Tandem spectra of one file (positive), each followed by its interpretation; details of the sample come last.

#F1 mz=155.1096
155.1095 (1.000) [precursor]
95.0878 (0.379) [C7H11+ loss of C2H4O2]
109.1034 (0.377) [C8H13+ loss of CH2O2]
137.0986 (0.203) [C9H13O+ loss of H2O]
119.0880 (0.142) [C9H11+ loss of 2 H2O]
85.0298 (0.103) [C4H5O2+ loss of C5H10]
113.0622 (0.075) [C6H9O2+ loss of C3H6]
127.1159 (0.075)
110.1079 (0.061)
99.0814 (0.052) [C6H11O+ loss of C3H4O]
101.0633 (0.050)
96.0922 (0.043)
95.0530 (0.039)
99.0484 (0.037)
138.1024 (0.036)
93.0721 (0.036) [C7H9+ loss of C2H6O2]
91.0544 (0.025) [C7H7+ loss of C2H8O2]
111.0522 (0.023)
96.0529 (0.022)
100.0862 (0.022)
131.0282 (0.021)
83.0699 (0.020)
99.1042 (0.020)
128.1161 (0.019)
131.0612 (0.019)
113.9724 (0.019)
85.0666 (0.018) [C5H9O+ loss of C4H6O]
113.0829 (0.018)
Annotation: Likely formula C9H14O2 ([M+H]+, ion C9H15O2+). Estimated probability 0.89. Retention 3.5 min.
Candidates for C9H14O2 [M+H]+, with the chance of each: 5-pent-1-enyloxolan-2-one, CCCC=CC1CCC(=O)O1 0.14 | 5-(3-methylbut-1-enyl)oxolan-2-one, CC(C)C=CC1CCC(=O)O1 0.04 | not listed 0.82

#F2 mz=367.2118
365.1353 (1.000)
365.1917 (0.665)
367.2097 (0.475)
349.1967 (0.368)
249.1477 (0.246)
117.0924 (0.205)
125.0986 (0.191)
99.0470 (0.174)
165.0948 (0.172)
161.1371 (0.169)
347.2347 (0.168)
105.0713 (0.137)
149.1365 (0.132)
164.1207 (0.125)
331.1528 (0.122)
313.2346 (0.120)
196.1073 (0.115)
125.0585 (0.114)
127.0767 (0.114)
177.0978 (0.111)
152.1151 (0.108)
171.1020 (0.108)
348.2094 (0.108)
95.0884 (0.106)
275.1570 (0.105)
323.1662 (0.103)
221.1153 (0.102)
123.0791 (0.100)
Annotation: Best ion formula, uncertain: C20H31O6+. This spectrum alone may not be enough to confirm it. Some main peaks are unassigned, so the spectrum may be mixed. Retention 3.7 min.

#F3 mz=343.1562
163.0779 (1.000) [C10H11O2+ loss of C10H12O3]
105.0361 (0.349) [C7H5O+]
164.0813 (0.165)
309.2100 (0.122)
327.2108 (0.109)
125.0999 (0.096)
165.1257 (0.094)
223.1408 (0.093)
324.2154 (0.091)
119.0875 (0.090) [C9H11+]
209.1231 (0.085)
327.1870 (0.084)
326.2312 (0.083)
153.0924 (0.082) [C9H13O2+ loss of C11H10O3]
239.1321 (0.082) [C13H19O4+ loss of C7H4O]
172.1359 (0.080)
213.1234 (0.080)
307.1896 (0.077)
183.1173 (0.074) [C14H15+ loss of C6H8O5]
267.1982 (0.071)
137.0981 (0.070) [C9H13O+]
291.1998 (0.069)
293.2180 (0.068)
311.1788 (0.068)
173.1040 (0.066)
281.1836 (0.066)
282.1485 (0.066)
231.1031 (0.064) [C14H15O3+ loss of C6H8O2]
Annotation: Likely Di(propylene glycol) dibenzoate, CC(COCC(C)OC(=O)c1ccccc1)OC(=O)c1ccccc1 or a close isomer (C20H22O5, [M+H]+). Likely class: Benzene and substituted derivatives. Estimated probability 0.75. Retention 3.4 min.
Candidates for C20H22O5 [M+H]+, with the chance of each: Di(propylene glycol) dibenzoate, CC(COCC(C)OC(=O)c1ccccc1)OC(=O)c1ccccc1 0.43 | 3-(3-benzoyloxypropoxy)propyl benzoate, O=C(OCCCOCCCOC(=O)c1ccccc1)c1ccccc1 0.06 | 2-(2-benzoyloxypropoxy)propyl benzoate, CC(COC(=O)c1ccccc1)OCC(C)OC(=O)c1ccccc1 0.06 | not listed 0.45

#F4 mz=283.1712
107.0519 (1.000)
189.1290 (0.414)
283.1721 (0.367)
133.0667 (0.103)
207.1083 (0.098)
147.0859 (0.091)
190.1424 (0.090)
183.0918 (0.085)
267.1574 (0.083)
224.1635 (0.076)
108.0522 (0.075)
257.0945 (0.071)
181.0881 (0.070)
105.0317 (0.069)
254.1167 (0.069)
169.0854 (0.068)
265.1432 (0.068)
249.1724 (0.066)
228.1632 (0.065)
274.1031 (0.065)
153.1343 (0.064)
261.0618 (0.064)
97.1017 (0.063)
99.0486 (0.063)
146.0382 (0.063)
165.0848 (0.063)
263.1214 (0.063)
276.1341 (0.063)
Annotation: Best ion formula, uncertain: C19H23O2+. A better scan would help confirm this. Some main peaks are unassigned, so the spectrum may be mixed. Retention 3.7 min.

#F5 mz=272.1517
149.0625 (1.000) [C9H9O2+ loss of C4H13NO3]
255.1598 (0.164)
105.0347 (0.135) [C7H5O+ loss of C6H17NO4]
169.0876 (0.128) [C9H13O3+ loss of C4H9NO2]
255.1240 (0.124) [C13H19O5+ loss of NH3]
197.0496 (0.109)
101.0648 (0.100)
97.1076 (0.098)
145.0502 (0.098) [C6H9O4+ loss of C7H13NO]
235.1337 (0.091)
129.1101 (0.088)
197.1138 (0.087)
151.0761 (0.086) [C9H11O2+ loss of C4H11NO3]
253.2082 (0.086)
146.0527 (0.084)
165.0721 (0.084)
214.1269 (0.081)
121.1047 (0.079)
161.1322 (0.078) [C12H17+ loss of CH5NO5]
125.1009 (0.077)
210.1576 (0.077)
221.1944 (0.077)
173.1313 (0.075)
97.0293 (0.074) [C5H5O2+ loss of C8H17NO3]
147.8841 (0.074)
254.1532 (0.074)
254.1878 (0.073)
189.1582 (0.070)
Annotation: Tentatively 2-[2-(2-hydroxyethoxy)ethoxy]ethyl benzoate, O=C(OCCOCCOCCO)c1ccccc1 (C13H18O5, [M+NH4]+). Likely class: Benzene and substituted derivatives. A better scan would help confirm this. Estimated probability 0.69. Retention 3.4 min.
Candidates for C13H18O5 [M+NH4]+, with the chance of each: 2-[2-(2-hydroxyethoxy)ethoxy]ethyl benzoate, O=C(OCCOCCOCCO)c1ccccc1 0.69 | not listed 0.31

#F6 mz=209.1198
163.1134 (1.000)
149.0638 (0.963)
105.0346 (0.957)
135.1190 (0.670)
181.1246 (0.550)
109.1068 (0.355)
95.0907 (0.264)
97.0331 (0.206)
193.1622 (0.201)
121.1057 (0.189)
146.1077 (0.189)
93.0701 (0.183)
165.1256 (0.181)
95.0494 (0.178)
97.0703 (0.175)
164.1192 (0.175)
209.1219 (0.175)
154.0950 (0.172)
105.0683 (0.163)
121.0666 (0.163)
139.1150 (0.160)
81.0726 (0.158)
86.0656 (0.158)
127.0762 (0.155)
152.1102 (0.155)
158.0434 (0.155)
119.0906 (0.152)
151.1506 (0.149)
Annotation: Best ion formula, uncertain: C12H17O3+. Retention 3.7 min.

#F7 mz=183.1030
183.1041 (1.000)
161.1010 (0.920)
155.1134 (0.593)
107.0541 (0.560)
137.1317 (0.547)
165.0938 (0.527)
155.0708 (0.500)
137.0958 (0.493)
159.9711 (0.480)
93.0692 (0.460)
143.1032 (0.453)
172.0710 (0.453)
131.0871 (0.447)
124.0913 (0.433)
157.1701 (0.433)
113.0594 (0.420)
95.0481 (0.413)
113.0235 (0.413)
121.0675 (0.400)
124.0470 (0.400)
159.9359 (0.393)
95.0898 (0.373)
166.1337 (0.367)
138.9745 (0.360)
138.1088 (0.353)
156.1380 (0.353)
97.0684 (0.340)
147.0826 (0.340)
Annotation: Best ion formula, uncertain: C10H15O3+. Some main peaks are unassigned, so the spectrum may be mixed. Retention 3.4 min.

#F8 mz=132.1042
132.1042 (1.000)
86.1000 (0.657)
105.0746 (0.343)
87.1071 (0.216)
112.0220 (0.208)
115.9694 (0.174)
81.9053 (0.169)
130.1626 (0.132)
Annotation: The ion is C6H14NO2+. A better scan would help confirm this. Retention 3.4 min.

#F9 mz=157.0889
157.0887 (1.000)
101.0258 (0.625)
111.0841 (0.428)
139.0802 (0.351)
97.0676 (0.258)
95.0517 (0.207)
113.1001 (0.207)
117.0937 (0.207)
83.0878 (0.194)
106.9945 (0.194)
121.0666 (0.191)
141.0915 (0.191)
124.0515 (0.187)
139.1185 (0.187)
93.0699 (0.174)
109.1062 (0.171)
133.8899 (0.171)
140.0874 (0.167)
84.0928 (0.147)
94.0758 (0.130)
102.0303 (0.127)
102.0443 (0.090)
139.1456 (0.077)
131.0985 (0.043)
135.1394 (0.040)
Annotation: Mass differences fit CO2 to 113.1001, CH2O2 to 111.0841, C4H8 to 101.0258, C2H4O2 to 97.0676. Low-mass fragments fit 117.0937 C6H13O2+, 83.0878 C6H11+. No confident formula. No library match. Retention 3.4 min.

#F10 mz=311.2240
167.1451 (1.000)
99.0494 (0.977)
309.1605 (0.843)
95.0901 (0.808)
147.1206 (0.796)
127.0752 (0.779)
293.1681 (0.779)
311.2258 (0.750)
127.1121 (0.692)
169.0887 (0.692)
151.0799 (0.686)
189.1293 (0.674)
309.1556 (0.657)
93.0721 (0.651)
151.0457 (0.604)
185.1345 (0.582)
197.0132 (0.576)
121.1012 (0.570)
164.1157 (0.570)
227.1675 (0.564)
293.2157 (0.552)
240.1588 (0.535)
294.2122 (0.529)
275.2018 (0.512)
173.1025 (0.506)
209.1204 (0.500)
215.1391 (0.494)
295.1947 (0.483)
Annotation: Best ion formula, uncertain: C18H31O4+. Some main peaks are unassigned, so the spectrum may be mixed. Retention 3.4 min.

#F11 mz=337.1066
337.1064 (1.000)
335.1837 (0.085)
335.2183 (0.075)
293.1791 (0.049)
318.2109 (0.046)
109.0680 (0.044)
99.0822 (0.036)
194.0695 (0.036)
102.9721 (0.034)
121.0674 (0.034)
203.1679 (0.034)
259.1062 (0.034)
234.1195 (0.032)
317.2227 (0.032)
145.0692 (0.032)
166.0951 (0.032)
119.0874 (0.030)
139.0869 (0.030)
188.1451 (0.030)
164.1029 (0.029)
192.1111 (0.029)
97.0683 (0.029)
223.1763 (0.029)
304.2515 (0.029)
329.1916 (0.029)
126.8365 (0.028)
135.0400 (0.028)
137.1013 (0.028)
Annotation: The ion is C18H18NaO5+. Another ion of the same compound would help confirm this. Retention 3.7 min.

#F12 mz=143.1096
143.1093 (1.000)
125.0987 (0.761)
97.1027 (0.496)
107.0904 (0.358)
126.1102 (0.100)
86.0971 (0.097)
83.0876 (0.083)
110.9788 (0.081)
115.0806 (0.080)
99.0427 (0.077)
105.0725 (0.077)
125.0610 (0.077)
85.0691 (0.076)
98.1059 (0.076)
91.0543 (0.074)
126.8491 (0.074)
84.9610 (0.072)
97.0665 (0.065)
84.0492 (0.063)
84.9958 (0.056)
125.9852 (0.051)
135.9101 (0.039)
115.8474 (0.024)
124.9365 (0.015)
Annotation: Mass differences fit H2O to 125.0987, C2H4O2 to 83.0876. Low-mass fragments fit 125.0987 C8H13O+, 97.1027 C7H13+, 83.0876 C6H11+. No confident formula. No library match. Retention 3.3 min.

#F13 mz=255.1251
149.0623 (1.000) [C9H9O2+ loss of C4H10O3]
105.0380 (0.246)
150.0648 (0.176)
169.0880 (0.163) [C9H13O3+ loss of C4H6O2]
209.1560 (0.108)
141.0951 (0.094)
212.9882 (0.092)
206.1055 (0.091)
173.1339 (0.088)
174.1371 (0.088)
112.0830 (0.087)
154.1004 (0.087)
199.0273 (0.087)
240.1345 (0.085)
220.1196 (0.083)
119.0680 (0.082)
144.0918 (0.082)
234.0134 (0.082)
248.1100 (0.082)
218.1951 (0.081)
243.0697 (0.081)
221.1218 (0.078)
197.0831 (0.077) [C10H13O4+ loss of C3H6O]
119.0897 (0.075)
139.0097 (0.073)
155.1061 (0.073)
183.1349 (0.073)
111.0499 (0.072)
Annotation: Likely formula C13H18O5 ([M+H]+, ion C13H19O5+). A better scan would help confirm this. Estimated probability 0.72. Retention 3.4 min.
Candidates for C13H18O5 [M+H]+, with the chance of each: 2-[2-(2-hydroxyethoxy)ethoxy]ethyl benzoate, O=C(OCCOCCOCCO)c1ccccc1 0.17 | not listed 0.83

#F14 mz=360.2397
163.0778 (1.000) [C10H11O2+ loss of C8H23NO4]
105.0352 (0.114) [C7H5O+]
267.1967 (0.103) [C16H27O3+ loss of C2H7NO3]
307.1948 (0.102) [C18H27O4+ loss of 2 H2O + NH3]
181.0541 (0.096)
342.2306 (0.092) [C18H32NO5+ loss of H2O]
324.2198 (0.091) [C18H30NO4+ loss of 2 H2O]
167.0744 (0.089)
323.1873 (0.080)
325.2013 (0.073) [C18H29O5+ loss of H2O + NH3]
326.2267 (0.071)
215.1857 (0.070)
164.0811 (0.067)
360.2402 (0.063) [precursor]
231.1810 (0.061)
155.1071 (0.060) [C9H15O2+]
309.2071 (0.060)
149.0614 (0.055) [C9H9O2+]
125.0610 (0.053) [C7H9O2+]
135.0816 (0.051) [C9H11O+]
268.1987 (0.051)
125.1033 (0.050)
161.0794 (0.050)
227.1664 (0.050) [C13H23O3+ loss of C5H11NO3]
306.2122 (0.050) [C18H28NO3+ loss of 3 H2O]
213.1669 (0.049) [C16H21+ loss of C2H13NO6]
227.1235 (0.048)
233.1872 (0.047)
Annotation: Best ion formula, uncertain: C18H34NO6+. Another ion of the same compound would help confirm this. Estimated probability 0.67. Retention 3.6 min.

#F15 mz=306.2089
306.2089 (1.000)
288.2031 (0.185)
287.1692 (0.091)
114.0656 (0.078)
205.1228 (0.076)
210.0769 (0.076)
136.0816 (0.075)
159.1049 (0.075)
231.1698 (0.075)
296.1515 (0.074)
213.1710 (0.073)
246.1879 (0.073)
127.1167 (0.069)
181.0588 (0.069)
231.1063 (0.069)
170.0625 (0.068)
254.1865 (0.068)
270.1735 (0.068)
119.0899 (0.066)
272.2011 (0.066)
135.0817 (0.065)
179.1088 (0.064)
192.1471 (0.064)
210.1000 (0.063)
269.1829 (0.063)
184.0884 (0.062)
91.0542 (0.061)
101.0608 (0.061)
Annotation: Best ion formula, uncertain: C18H28NO3+. Retention 3.4 min.

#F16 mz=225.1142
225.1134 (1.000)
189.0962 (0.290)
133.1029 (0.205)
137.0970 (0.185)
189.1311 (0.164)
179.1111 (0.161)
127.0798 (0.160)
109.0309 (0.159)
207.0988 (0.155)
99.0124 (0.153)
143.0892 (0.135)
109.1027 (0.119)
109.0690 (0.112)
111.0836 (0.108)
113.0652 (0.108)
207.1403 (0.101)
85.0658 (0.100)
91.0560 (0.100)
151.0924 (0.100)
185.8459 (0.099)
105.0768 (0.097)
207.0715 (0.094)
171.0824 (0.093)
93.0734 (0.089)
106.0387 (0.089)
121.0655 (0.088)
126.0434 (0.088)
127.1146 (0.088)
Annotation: Best ion formula, uncertain: C12H17O4+. Retention 3.5 min.

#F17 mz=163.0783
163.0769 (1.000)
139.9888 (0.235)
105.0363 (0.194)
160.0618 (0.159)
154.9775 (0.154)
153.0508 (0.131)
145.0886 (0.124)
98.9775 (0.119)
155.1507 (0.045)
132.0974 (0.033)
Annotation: Best ion formula, uncertain: C10H11O2+. A better scan would help confirm this. Some main peaks are unassigned, so the spectrum may be mixed. Retention 3.4 min.

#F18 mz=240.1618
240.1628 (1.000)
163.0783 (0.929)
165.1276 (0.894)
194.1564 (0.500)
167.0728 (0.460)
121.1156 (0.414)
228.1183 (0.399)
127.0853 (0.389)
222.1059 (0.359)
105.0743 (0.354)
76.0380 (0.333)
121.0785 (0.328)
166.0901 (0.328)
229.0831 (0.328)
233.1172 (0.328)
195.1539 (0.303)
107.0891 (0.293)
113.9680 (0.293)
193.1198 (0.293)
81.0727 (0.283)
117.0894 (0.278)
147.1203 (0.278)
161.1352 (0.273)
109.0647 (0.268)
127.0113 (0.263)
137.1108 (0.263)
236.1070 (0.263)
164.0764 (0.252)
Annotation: Best ion formula, uncertain: C13H22NO3+. Some main peaks are unassigned, so the spectrum may be mixed. Retention 3.8 min.

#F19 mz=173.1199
155.1084 (1.000) [C9H15O2+ loss of H2O]
113.0985 (0.956) [C7H13O+ loss of C2H4O2]
137.0982 (0.457) [C9H13O+ loss of 2 H2O]
95.0877 (0.380) [C7H11+ loss of C2H6O3]
156.1124 (0.322)
138.1025 (0.274)
109.1032 (0.250) [C8H13+ loss of CH2O2 + H2O]
113.0640 (0.223)
107.0893 (0.179)
119.0873 (0.176) [C9H11+ loss of 3 H2O]
85.1100 (0.120)
171.0715 (0.112)
91.0544 (0.109) [C7H7+ loss of C2H10O3]
110.1106 (0.107)
94.0606 (0.102)
100.0822 (0.100)
173.1159 (0.098)
99.0436 (0.097) [C5H7O2+ loss of C4H10O]
114.1008 (0.095)
136.1329 (0.095)
93.0734 (0.090)
96.0998 (0.090)
126.9869 (0.081)
158.1088 (0.081)
126.1304 (0.079)
158.0713 (0.076)
127.1191 (0.072)
157.1006 (0.072)
Annotation: Likely formula C9H16O3 ([M+H]+, ion C9H17O3+). Estimated probability 0.88. Retention 3.5 min.

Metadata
Source: Homo sapiens
MS platform: maXis
Study design: Skin and body-site metabolomes of human volunteers (surfers) sampled at several body sites. Each volunteer was swabbed at up to nine body sites, allowing comparison of metabolite profiles between body sites.
Preparation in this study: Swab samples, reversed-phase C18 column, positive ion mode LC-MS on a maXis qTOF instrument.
Run details: material: swab, ear; method: C18 column, positive mode, maXis
Study: Surferbiome Morocco
Repository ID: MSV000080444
